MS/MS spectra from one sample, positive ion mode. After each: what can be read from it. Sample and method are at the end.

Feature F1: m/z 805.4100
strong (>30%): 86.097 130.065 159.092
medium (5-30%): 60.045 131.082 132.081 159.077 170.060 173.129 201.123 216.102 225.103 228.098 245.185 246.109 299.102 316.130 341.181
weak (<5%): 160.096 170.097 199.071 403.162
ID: [M+H]+ of C37H56N8O12; a weak lead is CC(C)CC(NC(=O)C(C)NC(=O)C(CO)NC(=O)C(CC(C)C)NC(=O)C(Cc1c[nH]c2ccccc12)NC(=O)C(CCC(=O)O)NC(=O)C(N)CO)C(=O)O or something close to it. Likely class: Polypeptides. (p = 0.51). Retention time: 3.4 min.
Fragment ions: 341.181 C14H29O9+; 299.102 C16H15N2O4+; 245.185 C12H25N2O3+; 225.103 C14H13N2O+; 216.102 C13H14NO2+; 201.123 C9H17N2O3+; 173.129 C8H17N2O2+; 170.060 C11H8NO+; 159.092 C10H11N2+; 159.077 C6H11N2O3+; 132.081 C9H10N+; 131.082 C5H11N2O2+; 130.065 C9H8N+; 86.097 C5H12N+; 60.045 C2H6NO+

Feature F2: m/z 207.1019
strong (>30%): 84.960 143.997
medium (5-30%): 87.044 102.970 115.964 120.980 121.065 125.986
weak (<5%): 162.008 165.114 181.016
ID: Likely calcium adduct ion: CaC6H19N2O3+. (p = 0.75). Retention time: 5.0 min.

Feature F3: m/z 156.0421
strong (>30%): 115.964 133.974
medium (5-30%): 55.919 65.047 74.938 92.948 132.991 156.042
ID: Likely inorganic or metal-containing ion. (p = 0.80). Retention time: 11.7 min.

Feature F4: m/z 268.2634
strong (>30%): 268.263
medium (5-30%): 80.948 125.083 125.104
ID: Composition C17H34NO+; not identified further. A better scan would help confirm this. Retention time: 5.5 min.

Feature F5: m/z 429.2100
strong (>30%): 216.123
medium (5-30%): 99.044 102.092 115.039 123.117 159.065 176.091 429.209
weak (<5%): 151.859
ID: Low-mass fragments fit 159.065 C7H11O4+, 123.117 C9H15+, 115.039 C5H7O3+, 102.092 C5H12NO+, 99.044 C5H7O2+. Formula: undetermined. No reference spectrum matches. Retention time: 3.1 min.

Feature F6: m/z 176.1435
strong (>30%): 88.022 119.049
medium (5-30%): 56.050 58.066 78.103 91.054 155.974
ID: Low-mass fragments fit 91.054 C7H7+, 58.066 C3H8N+, 56.050 C3H6N+. Formula: undetermined. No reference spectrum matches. Retention time: 1.6 min.

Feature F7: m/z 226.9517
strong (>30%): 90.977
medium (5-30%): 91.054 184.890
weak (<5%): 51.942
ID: Likely inorganic or metal-containing ion. (p = 0.65). Retention time: 8.4 min.

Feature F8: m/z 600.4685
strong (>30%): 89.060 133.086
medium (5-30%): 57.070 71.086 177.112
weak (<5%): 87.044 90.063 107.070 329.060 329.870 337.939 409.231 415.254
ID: Likely Polidocanol, CCCCCCCCCCCCOCCOCCOCCOCCOCCOCCOCCOCCOCCO or a close isomer (C30H62O10, [M+NH4]+). Likely class: Organooxygen compounds. (p = 0.84). Retention time: 6.7 min.
Fragment ions: 415.254 C18H39O10+ (loss of C12H27N); 177.112 C8H17O4+; 133.086 C6H13O3+; 89.060 C4H9O2+; 87.044 C4H7O2+; 71.086 C5H11+; 57.070 C4H9+
Possible structures for C30H62O10 [M+NH4]+ (probability): Polidocanol, CCCCCCCCCCCCOCCOCCOCCOCCOCCOCCOCCOCCOCCO (0.84); none of these (0.16)

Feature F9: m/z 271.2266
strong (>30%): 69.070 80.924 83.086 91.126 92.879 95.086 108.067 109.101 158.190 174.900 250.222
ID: Tentative composition C16H31O3+. (p = 0.71). Retention time: 6.2 min.
Fragment ions: 109.101 C8H13+ (loss of C8H18O3); 95.086 C7H11+ (loss of C9H20O3); 83.086 C6H11+ (loss of C10H20O3); 69.070 C5H9+
Possible structures for C16H30O3 [M+H]+ (probability): Malyngolide, CCCCCCCCCC1(CO)CCC(C)C(=O)O1 (0.39); 6-hydroxy-2,6,10-trimethyltridec-9-enoic acid, CCCC(C)=CCCC(C)(O)CCCC(C)C(=O)O (0.04); none of these (0.57)

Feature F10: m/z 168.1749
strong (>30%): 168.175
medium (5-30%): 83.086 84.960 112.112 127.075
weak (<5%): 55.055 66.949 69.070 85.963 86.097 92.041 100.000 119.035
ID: C11H22N+; most likely C11H21N as [M+H]+. No structure assigned. Retention time: 1.6 min.

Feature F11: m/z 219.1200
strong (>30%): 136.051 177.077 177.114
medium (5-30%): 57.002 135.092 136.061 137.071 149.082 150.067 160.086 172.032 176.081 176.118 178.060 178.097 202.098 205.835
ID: Low-mass fragments fit 137.071 C7H9N2O+, 135.092 C8H11N2+. Formula: undetermined. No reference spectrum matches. Retention time: 11.7 min.

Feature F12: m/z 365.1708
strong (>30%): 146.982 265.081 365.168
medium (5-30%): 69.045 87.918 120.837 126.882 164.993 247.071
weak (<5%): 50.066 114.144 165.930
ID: Likely bis(2-butoxyethyl) 2-hydroxyethyl phosphate, CCCCOCCOP(=O)(OCCO)OCCOCCCC (C14H31O7P, [M+Na]+). Likely class: Organic phosphoric acids and derivatives. (p = 0.70). Retention time: 4.7 min.
Fragment ions: 365.168 C14H31NaO7P+ (precursor); 265.081 C8H19NaO6P+ (loss of C6H12O); 247.071 C8H17NaO5P+ (loss of C6H14O2); 164.993 C2H7NaO5P+; 146.982 C2H5NaO4P+
Possible structures for C14H31O7P [M+Na]+ (probability): bis(2-butoxyethyl) 2-hydroxyethyl phosphate, CCCCOCCOP(=O)(OCCO)OCCOCCCC (0.70); none of these (0.30)

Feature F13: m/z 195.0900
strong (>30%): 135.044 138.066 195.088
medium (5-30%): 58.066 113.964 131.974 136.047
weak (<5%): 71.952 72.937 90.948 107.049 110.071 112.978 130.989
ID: Low-mass fragments fit 58.066 C3H8N+. Formula: undetermined. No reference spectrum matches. Retention time: 1.9 min.

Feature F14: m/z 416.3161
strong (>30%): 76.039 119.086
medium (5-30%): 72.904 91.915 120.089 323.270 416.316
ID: Likely Glycolithocholic acid, CC(CCC(=O)NCC(=O)O)C1CCC2C3CCC4CC(O)CCC4(C)C3CCC12C (C26H43NO4, [M+H-H2O]+). Likely class: Steroids and steroid derivatives. (p = 0.81). Retention time: 5.9 min.
Fragment ions: 416.316 C26H42NO3+ (precursor); 119.086 C9H11+; 76.039 C2H6NO2+
Possible structures for C26H43NO4 [M+H-H2O]+ (probability): Glycolithocholic acid, CC(CCC(=O)NCC(=O)O)C1CCC2C3CCC4CC(O)CCC4(C)C3CCC12C (0.81); none of these (0.19)

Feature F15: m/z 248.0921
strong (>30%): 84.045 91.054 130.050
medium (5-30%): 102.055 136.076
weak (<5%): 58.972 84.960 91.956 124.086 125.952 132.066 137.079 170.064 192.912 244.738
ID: [M+H-H2O]+ of C13H15NO5; a weak lead is N-Phenylacetylglutamic acid, O=C(O)CCC(NC(=O)Cc1ccccc1)C(=O)O or something close to it. Likely class: Carboxylic acids and derivatives. (p = 0.62). Retention time: 1.9 min.
Fragment ions: 136.076 C8H10NO+ (loss of C5H4O3); 130.050 C5H8NO3+ (loss of C8H6O); 102.055 C4H8NO2+ (loss of C9H6O2); 91.054 C7H7+ (loss of C6H7NO4); 84.045 C4H6NO+ (loss of C9H8O3)
Possible structures for C13H15NO5 [M+H-H2O]+ (probability): N-Phenylacetylglutamic acid, O=C(O)CCC(NC(=O)Cc1ccccc1)C(=O)O (0.44); none of these (0.56)

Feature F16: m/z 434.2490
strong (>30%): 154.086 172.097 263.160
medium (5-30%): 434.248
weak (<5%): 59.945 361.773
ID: Low-mass fragments fit 172.097 C8H14NO3+, 154.086 C8H12NO2+. Formula: undetermined. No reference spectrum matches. Retention time: 0.7 min.

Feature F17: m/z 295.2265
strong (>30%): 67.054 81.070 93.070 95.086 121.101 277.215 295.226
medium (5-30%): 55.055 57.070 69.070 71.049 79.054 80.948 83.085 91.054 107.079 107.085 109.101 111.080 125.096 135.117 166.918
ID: Composition C18H31O3+; not identified further. Likely class: Fatty Acyls. (p = 1.00). Retention time: 5.7 min.
Fragment ions: 295.226 C18H31O3+ (precursor); 135.117 C10H15+ (loss of C8H16O3); 125.096 C8H13O+ (loss of C10H18O2); 121.101 C9H13+ (loss of C9H18O3); 111.080 C7H11O+ (loss of C11H20O2); 109.101 C8H13+ (loss of C10H18O3); 107.085 C8H11+ (loss of C10H20O3); 95.086 C7H11+; 93.070 C7H9+; 91.054 C7H7+; 83.085 C6H11+; 81.070 C6H9+; 79.054 C6H7+; 71.049 C4H7O+; 69.070 C5H9+; 67.054 C5H7+; 57.070 C4H9+; 55.055 C4H7+

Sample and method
Organism: Homo sapiens
MS platform: Q Exactive
Study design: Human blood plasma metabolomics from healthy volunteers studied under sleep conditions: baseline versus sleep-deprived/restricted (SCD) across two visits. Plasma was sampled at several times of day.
Method: C18 positive mode Q Exactive
Extract: methanol-water (4:1)
Time: Visit2
Sampling clock time: 23:15
Clinical group: sleep deprivation
Material: blood plasma
Dataset: ONR Primary - Human-Plasma
Repository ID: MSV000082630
